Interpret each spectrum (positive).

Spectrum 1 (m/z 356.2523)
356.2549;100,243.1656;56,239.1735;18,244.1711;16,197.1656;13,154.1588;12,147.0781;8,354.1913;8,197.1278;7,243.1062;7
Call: The ion is C18H34N3O4+. This scan alone may not settle the call. RT 194 s.

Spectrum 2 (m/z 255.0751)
255.0761;100 (C14H11N2O3+ precursor),227.0800;81 (C13H11N2O2+ (CO lost)),209.0703;24 (C13H9N2O+ (CH2O2 lost)),181.0784;24,228.0878;10,163.0820;7,237.0614;6,237.0454;5,197.1264;3,163.0438;3
Call: Ion C14H11N2O3+, likely [M+H]+ of C14H10N2O3; structure open. This scan alone may not settle the call. Confidence 0.93. RT 243 s.
Possible structures for C14H10N2O3 [M+H]+ (probability): 9H-Pyrido(3,4-b)indole-3-carboxylic acid, 1-acetyl-, CC(=O)c1nc(C(=O)O)cc2c1[nH]c1ccccc12 (0.13); O=C(O)c1cc2c([nH]c3ccccc32)c(C=CO)n1 (in silico) (0.04); 5-methyl-4-oxo-1H-1,10-phenanthroline-2-carboxylic acid, Cc1cc2cccnc2c2[nH]c(C(=O)O)cc(=O)c12 (0.03); other (0.80)

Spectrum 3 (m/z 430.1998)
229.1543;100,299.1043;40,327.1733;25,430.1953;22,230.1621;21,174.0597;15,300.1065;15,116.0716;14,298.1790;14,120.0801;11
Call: Low-mass fragments fit 116.0716 C5H10NO2+. RT 219 s.

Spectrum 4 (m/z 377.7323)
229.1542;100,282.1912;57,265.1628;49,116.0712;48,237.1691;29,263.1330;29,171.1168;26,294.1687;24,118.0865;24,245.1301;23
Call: Low-mass fragments fit 118.0865 C5H12NO2+, 116.0712 C5H10NO2+. RT 207 s.

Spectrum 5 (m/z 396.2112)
396.2150;100 (C19H30N3O6+ precursor),223.1429;83 (C12H19N2O2+ (C7H11NO4 lost)),279.1337;62 (C14H19N2O4+ (C5H11NO2 lost)),350.2031;42 (C18H28N3O4+ (CH2O2 lost)),284.1197;20,280.1337;19 (C18H18NO2+ (CH12N2O4 lost)),378.2066;18,154.0866;16 (C8H12NO2+),251.1421;16 (C18H19O+ (CH11N3O5 lost)),269.1483;16 (C13H21N2O4+ (C6H9NO2 lost))
Call: Ion C19H30N3O6+, likely [M+H]+ of C19H29N3O6; structure open. This scan alone may not settle the call. Confidence 0.86. RT 232 s.

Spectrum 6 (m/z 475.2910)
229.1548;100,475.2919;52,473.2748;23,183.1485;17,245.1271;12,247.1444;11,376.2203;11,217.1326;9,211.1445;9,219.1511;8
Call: Candidate ion formulas, none certain: C25H39N4O5+ (score 0.08, explains 92%). RT 188 s.

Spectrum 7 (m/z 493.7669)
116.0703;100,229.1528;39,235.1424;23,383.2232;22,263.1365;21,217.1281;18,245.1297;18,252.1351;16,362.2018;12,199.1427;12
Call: Low-mass fragments fit 116.0703 C5H10NO2+. RT 215 s.

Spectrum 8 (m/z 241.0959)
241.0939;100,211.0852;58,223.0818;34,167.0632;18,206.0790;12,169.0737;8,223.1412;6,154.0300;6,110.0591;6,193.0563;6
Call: The ion is C14H13N2O2+. This scan alone may not settle the call. RT 224 s.

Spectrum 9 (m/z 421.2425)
215.1356;100,229.1498;94,207.1119;93 (C11H15N2O2+),179.1163;37 (C10H15N2O+),263.1140;33 (C12H15N4O3+ (C9H18O2 lost)),265.1651;30 (C13H21N4O2+ (C8H12O3 lost)),376.2041;30,398.2154;27,116.0694;23 (C5H10NO2+),334.2663;21
Call: Ion C21H33N4O5+, likely [M+H]+ of C21H32N4O5; structure open. Class: Carboxylic acids and derivatives. This scan alone may not settle the call. Confidence 0.75. RT 221 s.

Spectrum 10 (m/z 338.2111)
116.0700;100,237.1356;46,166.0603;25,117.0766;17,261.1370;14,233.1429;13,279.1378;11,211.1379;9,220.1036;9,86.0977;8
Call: Losses from the precursor: C3H9N to 279.1378. Low-mass fragments fit 116.0700 C5H10NO2+, 86.0977 C5H12N+. RT 181 s.

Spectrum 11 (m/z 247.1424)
247.1429;100 (C14H19N2O2+ precursor),120.0823;17 (C8H10N+ (C6H9NO2 lost)),174.1283;16 (C12H16N+ (C2H3NO2 lost)),219.1523;6,228.1505;5,117.0722;4,220.1561;3,219.0372;1
Call: Best ion formula, uncertain: C14H19N2O2+. Confidence 0.74. RT 189 s.

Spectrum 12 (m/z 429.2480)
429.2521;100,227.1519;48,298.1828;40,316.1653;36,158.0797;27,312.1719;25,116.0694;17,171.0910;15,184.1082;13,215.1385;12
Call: Low-mass fragments fit 116.0694 C5H10NO2+. Candidate ion formulas, none certain: C23H33N4O4+ (score 0.09, explains 96%). RT 229 s.

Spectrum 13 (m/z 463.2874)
118.0878;100 (C5H12NO2+),231.1687;79 (C11H23N2O3+),226.1168;79,228.1691;66,229.1535;60,86.0957;39 (C5H12N+),453.2816;23,339.2004;21,360.1848;21 (C17H27N3NaO4+ (C5H13NO lost)),284.1208;21
Call: Best ion formula, uncertain: C22H40N4NaO5+. This ion alone may not settle the call. Confidence 0.65. RT 179 s.

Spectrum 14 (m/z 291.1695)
178.0859;100 (C10H12NO2+ (C6H11NO lost)),291.1723;57 (C16H23N2O3+ precursor),271.2134;31,251.1525;28,193.0905;26,216.1400;22 (C14H18NO+ (C2H5NO2 lost)),125.0441;21,119.0732;20,178.0587;19,247.0636;17
Call: Best ion formula, uncertain: C16H23N2O3+. This scan alone may not settle the call. Confidence 0.71. RT 221 s.

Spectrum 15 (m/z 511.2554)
245.1098;100 (C17H13N2+),229.1564;78,283.1049;69,255.1028;38 (C16H15O3+),227.1197;33 (C14H15N2O+),244.1249;31,256.1025;26,136.0829;22,226.1191;22 (C10H16N3O3+),169.1330;19 (C9H17N2O+)
Call: Ion C27H35N4O6+, likely [M+H]+ of C27H34N4O6; structure open. This scan alone may not settle the call. Confidence 0.90. RT 235 s.

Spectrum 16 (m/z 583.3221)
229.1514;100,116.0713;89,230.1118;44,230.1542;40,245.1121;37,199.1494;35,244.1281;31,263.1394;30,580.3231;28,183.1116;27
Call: Low-mass fragments fit 116.0713 C5H10NO2+. RT 197 s.

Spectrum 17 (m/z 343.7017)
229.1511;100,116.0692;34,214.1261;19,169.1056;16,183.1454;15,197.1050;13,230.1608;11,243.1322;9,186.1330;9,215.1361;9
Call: Low-mass fragments fit 116.0692 C5H10NO2+. RT 174 s.

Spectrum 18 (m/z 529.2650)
229.1485;100,245.1101;88,283.1068;69 (C16H15N2O3+),255.1089;53 (C10H15N4O4+),227.1139;38,512.2581;33,380.1692;28 (C19H26NO7+ (C8H11N3 lost)),326.2136;23,229.1225;23 (C15H17O2+),422.2514;21
Call: Best ion formula, uncertain: C27H37N4O7+. This ion alone may not settle the call. Confidence 0.71. RT 235 s.

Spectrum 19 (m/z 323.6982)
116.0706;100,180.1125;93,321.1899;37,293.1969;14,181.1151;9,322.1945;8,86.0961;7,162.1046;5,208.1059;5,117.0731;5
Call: Low-mass fragments fit 116.0706 C5H10NO2+, 86.0961 C5H12N+. RT 190 s.

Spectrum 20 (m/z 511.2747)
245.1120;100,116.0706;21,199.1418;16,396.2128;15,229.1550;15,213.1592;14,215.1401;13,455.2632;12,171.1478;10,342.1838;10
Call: Low-mass fragments fit 116.0706 C5H10NO2+. RT 208 s.

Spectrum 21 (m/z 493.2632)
493.2654;100 (C24H37N4O7+ precursor),279.1332;73 (C14H19N2O4+),223.1425;68 (C12H19N2O2+),194.1164;38 (C11H16NO2+),376.1858;35 (C19H26N3O5+ (C5H11NO2 lost)),348.1917;28,269.1488;24 (C13H21N2O4+),447.2620;21 (C23H35N4O5+ (CH2O2 lost)),229.1552;11 (C11H21N2O3+),280.1382;10
Call: Ion C24H37N4O7+, likely [M+H]+ of C24H36N4O7; structure open. Confidence 0.84. RT 239 s.

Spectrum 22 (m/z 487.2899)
487.2885;100 (C26H39N4O5+ precursor),215.1377;55 (C10H19N2O3+),245.1631;39,188.1405;38,229.1550;21 (C11H21N2O3+),273.1573;19,374.2103;17,229.1320;16 (C14H17N2O+),216.1370;14 (C14H18NO+),257.1311;11
Call: Best ion formula, uncertain: C26H39N4O5+. Confidence 0.75. RT 223 s.

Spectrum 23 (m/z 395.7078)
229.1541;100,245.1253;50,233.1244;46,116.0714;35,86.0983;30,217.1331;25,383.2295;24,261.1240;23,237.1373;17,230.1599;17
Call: Low-mass fragments fit 116.0714 C5H10NO2+. RT 202 s.

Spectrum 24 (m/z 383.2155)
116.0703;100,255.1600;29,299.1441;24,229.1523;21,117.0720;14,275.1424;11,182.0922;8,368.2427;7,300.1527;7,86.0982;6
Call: Low-mass fragments fit 116.0703 C5H10NO2+, 86.0982 C5H12N+. RT 204 s.

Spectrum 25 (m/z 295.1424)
295.1410;100 (C18H19N2O2+ precursor),120.0808;33 (C8H10N+ (C10H9NO2 lost)),267.1418;11,222.1259;7 (C16H16N+ (C2H3NO2 lost)),135.0894;7,130.0666;4 (C9H8N+ (C9H11NO2 lost)),101.0508;4,250.1203;4 (C17H16NO+ (CH3NO lost)),103.0501;3 (C3H7N2O2+ (C15H12 lost)),163.0839;3
Call: Ion C18H19N2O2+, likely [M+H]+ of C18H18N2O2; structure open. This scan alone may not settle the call. Confidence 0.75. RT 216 s.

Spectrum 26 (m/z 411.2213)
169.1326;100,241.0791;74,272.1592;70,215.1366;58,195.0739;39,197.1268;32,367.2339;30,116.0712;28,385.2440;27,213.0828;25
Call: Losses from the precursor: CO2 to 367.2339. Low-mass fragments fit 116.0712 C5H10NO2+. RT 194 s.

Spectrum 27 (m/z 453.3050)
453.3032;100 (C23H41N4O5+ precursor),215.1367;29 (C10H19N2O3+),340.2196;20 (C17H30N3O4+ (C6H11NO lost)),239.1723;18,211.1763;17,195.1464;7 (C6H19N4O3+),154.1574;6 (C10H20N+),223.1382;5 (C7H19N4O4+),229.1526;5 (C11H21N2O3+),116.0679;4
Call: Ion C23H41N4O5+, likely [M+H]+ of C23H40N4O5; structure open. Confidence 0.72. RT 194 s.

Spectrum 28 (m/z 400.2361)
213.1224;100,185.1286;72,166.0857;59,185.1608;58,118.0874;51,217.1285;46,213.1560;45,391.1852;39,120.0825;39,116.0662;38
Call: Low-mass fragments fit 118.0874 C5H12NO2+. RT 203 s.

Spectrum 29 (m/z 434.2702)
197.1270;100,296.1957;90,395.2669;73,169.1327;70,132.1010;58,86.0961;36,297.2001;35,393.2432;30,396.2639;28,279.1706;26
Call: Low-mass fragments fit 86.0961 C5H12N+. Often a marker: 86.0961 (leucine or isoleucine immonium); isomers are possible. RT 231 s.

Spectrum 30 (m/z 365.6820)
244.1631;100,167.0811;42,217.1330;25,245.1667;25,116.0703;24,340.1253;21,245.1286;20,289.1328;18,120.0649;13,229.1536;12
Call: Low-mass fragments fit 120.0649 C4H10NO3+, 116.0703 C5H10NO2+. RT 175 s.

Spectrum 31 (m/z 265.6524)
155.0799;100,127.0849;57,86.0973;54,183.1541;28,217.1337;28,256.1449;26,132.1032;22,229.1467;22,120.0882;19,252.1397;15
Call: Unassigned. RT 187 s.

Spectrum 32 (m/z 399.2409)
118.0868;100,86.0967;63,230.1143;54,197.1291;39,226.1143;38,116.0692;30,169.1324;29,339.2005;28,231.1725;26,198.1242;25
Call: Low-mass fragments fit 118.0868 C5H12NO2+, 116.0692 C5H10NO2+, 86.0967 C5H12N+. Often a marker: 86.0967 (leucine or isoleucine immonium); isomers are possible. RT 193 s.

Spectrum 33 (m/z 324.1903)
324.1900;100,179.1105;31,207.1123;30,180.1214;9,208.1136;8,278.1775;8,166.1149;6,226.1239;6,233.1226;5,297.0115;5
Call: Best ion formula, uncertain: C16H26N3O4+. This scan alone may not settle the call. RT 225 s.

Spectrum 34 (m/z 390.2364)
390.2358;100 (C21H32N3O4+ precursor),188.1396;35 (C8H18N3O2+),277.1515;34 (C15H21N2O3+ (C6H11NO lost)),189.1488;13 (C10H21O3+),273.1583;9 (C16H21N2O2+ (C5H11NO2 lost)),116.0706;9 (C5H10NO2+),231.1484;7 (C14H19N2O+ (C7H13NO3 lost)),245.1595;7,232.1514;5 (C11H22NO4+ (C10H10N2 lost)),278.1593;4
Call: Best ion formula, uncertain: C21H32N3O4+. This scan alone may not settle the call. Confidence 0.76. RT 227 s.

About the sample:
Organism or sample type: Staphylococcus hominis
Acquired on: maXis
Study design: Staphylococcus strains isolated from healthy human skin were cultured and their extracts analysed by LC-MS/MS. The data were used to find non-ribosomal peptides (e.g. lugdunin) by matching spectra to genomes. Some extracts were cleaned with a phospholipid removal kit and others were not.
Sample metadata: material: bacterial culture supernatant extract; setting: healthy human skin isolate; medium: Tryptic Soy Broth; extract: methanol
Study: Staphylococcus healthy skin isolates
